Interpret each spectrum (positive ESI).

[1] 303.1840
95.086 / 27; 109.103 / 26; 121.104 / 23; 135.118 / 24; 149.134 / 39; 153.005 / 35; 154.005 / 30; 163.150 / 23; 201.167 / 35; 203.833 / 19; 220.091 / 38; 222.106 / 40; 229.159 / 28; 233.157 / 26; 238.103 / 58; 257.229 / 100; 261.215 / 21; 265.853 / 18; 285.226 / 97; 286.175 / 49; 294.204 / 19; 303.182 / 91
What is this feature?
Low-mass fragments fit 163.150 C12H19+, 149.134 C11H17+, 135.118 C10H15+, 121.104 C9H13+, 109.103 C8H13+, 95.086 C7H11+. Observed at 1297 s.

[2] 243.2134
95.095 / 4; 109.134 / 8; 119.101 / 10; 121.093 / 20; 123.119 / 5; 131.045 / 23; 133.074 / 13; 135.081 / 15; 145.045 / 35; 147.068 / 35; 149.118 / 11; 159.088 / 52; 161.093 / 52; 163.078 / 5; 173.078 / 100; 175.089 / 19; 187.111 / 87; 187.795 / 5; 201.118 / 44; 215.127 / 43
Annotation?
Low-mass fragments fit 123.119 C9H15+. Observed at 1309 s.

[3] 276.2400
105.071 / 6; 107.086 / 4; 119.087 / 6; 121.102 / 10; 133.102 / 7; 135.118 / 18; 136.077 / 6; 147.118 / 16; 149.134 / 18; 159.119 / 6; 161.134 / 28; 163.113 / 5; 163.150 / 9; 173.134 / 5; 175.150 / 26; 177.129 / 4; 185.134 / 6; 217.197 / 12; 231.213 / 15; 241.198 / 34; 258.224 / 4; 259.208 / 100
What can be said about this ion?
Unknown. Observed at 1358 s.

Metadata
Organism: Mus musculus
Mass spectrometer: LTQ Orbitrap Velos
Preparation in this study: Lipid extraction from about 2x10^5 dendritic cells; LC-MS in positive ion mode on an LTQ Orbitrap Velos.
Time: 4 h
Method: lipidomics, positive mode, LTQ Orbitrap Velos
Material: dendritic cells
Treatment: mock inoculum
Data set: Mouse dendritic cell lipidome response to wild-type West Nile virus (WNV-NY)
Tags: omics, proteomics, West Nile virus
